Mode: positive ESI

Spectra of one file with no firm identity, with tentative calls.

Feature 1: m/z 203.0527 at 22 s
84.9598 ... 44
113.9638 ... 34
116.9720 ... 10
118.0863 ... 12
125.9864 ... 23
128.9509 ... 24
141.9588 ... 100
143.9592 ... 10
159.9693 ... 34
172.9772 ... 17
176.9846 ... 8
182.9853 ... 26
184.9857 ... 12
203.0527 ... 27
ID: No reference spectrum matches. No formula scored well.

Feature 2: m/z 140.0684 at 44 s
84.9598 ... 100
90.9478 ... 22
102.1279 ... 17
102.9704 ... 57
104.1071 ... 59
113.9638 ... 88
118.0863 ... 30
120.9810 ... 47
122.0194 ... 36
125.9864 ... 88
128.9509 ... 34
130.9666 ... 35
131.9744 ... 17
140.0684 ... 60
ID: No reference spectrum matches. No formula scored well.

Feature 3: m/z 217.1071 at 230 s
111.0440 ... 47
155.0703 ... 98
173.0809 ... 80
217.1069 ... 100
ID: Tentative composition C10H17O5+. This spectrum alone may not be enough to confirm it.
Chance of each structure: bis(2-hydroxyethyl) hexanedioate, O=C(CCCCC(=O)OCCO)OCCO as [M+H-H2O]+ (0.10); Lactone G (AA-DEG), O=C1CCCCC(=O)OCCOCCO1 as [M+H]+ (0.10); 6-[2-(2-hydroxyethoxy)ethoxy]-6-oxohexanoic acid, O=C(O)CCCCC(=O)OCCOCCO as [M+H-H2O]+ (0.07); none of these (0.73)
Peak formulas, by exact mass: 217.1069 C10H17O5+ (precursor); 173.0809 C8H13O4+; 155.0703 C8H11O3+; 111.0440 C6H7O2+

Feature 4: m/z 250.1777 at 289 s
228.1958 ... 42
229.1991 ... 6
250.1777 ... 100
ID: The ion is C13H25NNaO2+. This ion alone may not settle the call.

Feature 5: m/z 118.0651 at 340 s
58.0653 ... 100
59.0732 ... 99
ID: The ion is C8H8N+.

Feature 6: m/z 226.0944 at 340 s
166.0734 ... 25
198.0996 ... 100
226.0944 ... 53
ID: Tentative composition C15H13O2+. What was isolated is the M+1 isotope of that ion.

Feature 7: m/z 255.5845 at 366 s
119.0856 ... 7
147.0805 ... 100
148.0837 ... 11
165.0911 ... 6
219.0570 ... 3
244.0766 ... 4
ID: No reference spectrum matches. No formula scored well.

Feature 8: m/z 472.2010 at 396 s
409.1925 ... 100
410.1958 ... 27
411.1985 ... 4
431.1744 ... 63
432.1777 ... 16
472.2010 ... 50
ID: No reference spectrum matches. No formula scored well.

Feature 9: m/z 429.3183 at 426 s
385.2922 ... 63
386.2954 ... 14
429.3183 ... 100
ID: Tentative composition C22H46NaO6+.
Chance of each structure for C22H46O6 [M+Na]+: Laureth-5, CCCCCCCCCCCCOCCOCCOCCOCCOCCO (0.12); none of these (0.88)
Peak formulas, by exact mass: 429.3183 C22H46NaO6+ (precursor); 385.2922 C20H42NaO5+

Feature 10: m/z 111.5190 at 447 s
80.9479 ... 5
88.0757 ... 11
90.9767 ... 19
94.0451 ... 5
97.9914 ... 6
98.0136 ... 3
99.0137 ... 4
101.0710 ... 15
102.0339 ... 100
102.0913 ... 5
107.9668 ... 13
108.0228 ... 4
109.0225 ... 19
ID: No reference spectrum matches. No formula scored well.

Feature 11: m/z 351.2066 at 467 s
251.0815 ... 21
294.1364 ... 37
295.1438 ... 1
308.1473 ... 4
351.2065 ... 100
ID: Tentatively 1,4-Bis(butylamino)anthracene-9,10-dione, CCCCNc1ccc(NCCCC)c2c1C(=O)c1ccccc1C2=O (C22H26N2O2, [M+H]+). Likely class: Anthracenes.
Chance of each structure for C22H26N2O2 [M+H]+: 1,4-Bis(butylamino)anthracene-9,10-dione, CCCCNc1ccc(NCCCC)c2c1C(=O)c1ccccc1C2=O (0.58); 1,5-bis(butylamino)anthracene-9,10-dione, CCCCNc1cccc2c1C(=O)c1cccc(NCCCC)c1C2=O (0.05); 1,4-bis(2-methylpropylamino)anthracene-9,10-dione, CC(C)CNc1ccc(NCC(C)C)c2c1C(=O)c1ccccc1C2=O (0.04); 2,3-bis(butylamino)anthracene-9,10-dione, CCCCNc1cc2c(cc1NCCCC)C(=O)c1ccccc1C2=O (0.04); none of these (0.29)
Peak formulas, by exact mass: 351.2065 C22H27N2O2+ (precursor); 294.1364 C18H18N2O2+•; 251.0815 C15H11N2O2+

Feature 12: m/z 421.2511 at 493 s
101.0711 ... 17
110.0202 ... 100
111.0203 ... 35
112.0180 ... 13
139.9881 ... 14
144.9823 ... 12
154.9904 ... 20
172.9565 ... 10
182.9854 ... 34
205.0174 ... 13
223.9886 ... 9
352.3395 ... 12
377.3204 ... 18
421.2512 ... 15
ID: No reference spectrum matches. No formula scored well.

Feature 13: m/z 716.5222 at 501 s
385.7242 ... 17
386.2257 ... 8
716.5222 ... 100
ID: The ion is C39H75NO8P+. This scan alone may not settle the call.

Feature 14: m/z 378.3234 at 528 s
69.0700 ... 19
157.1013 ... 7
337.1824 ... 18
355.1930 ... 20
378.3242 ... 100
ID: The ion is C28H41+. What was isolated is the M+1 isotope of that ion.

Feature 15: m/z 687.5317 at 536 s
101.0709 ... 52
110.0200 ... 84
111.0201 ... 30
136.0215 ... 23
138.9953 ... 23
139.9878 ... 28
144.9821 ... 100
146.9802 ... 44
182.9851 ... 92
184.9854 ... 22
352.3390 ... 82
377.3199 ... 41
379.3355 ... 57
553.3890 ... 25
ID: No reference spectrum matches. No formula scored well.

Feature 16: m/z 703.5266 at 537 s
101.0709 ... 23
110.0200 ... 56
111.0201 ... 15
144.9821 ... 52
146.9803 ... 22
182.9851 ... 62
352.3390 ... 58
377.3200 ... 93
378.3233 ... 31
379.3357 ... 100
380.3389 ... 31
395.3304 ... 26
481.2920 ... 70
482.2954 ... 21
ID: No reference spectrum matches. No formula scored well.

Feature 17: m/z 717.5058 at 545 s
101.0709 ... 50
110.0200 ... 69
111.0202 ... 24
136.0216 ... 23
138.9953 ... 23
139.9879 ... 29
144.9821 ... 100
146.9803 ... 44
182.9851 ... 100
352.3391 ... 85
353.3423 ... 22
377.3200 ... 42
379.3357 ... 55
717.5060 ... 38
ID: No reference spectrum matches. No formula scored well.

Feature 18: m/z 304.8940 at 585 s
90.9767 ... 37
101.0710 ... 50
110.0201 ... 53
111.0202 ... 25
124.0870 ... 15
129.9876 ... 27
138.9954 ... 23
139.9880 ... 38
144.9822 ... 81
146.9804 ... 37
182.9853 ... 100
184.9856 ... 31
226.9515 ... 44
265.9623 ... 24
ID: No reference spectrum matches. No formula scored well.

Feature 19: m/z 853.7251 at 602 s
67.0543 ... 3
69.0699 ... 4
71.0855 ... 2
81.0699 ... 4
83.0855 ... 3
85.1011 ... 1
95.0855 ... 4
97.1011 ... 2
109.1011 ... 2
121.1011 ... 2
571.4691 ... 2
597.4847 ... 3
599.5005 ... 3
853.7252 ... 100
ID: Likely formula C53H98O6 ([M+Na]+, ion C53H98NaO6+). Likely class: Glycerolipids.
Peak formulas, by exact mass: 853.7252 C53H98NaO6+ (precursor); 599.5005 C37H68NaO4+; 597.4847 C37H66NaO4+; 571.4691 C35H64NaO4+; 121.1011 C9H13+; 109.1011 C8H13+; 97.1011 C7H13+; 95.0855 C7H11+; 85.1011 C6H13+; 83.0855 C6H11+; 81.0699 C6H9+; 71.0855 C5H11+; 69.0699 C5H9+; 67.0543 C5H7+

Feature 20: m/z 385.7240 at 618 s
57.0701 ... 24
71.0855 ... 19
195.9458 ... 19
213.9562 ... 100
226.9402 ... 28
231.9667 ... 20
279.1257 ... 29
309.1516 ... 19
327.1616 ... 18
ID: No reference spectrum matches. No formula scored well.

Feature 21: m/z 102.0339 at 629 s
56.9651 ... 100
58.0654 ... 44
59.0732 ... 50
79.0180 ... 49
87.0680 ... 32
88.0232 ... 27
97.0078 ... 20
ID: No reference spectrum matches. No formula scored well.
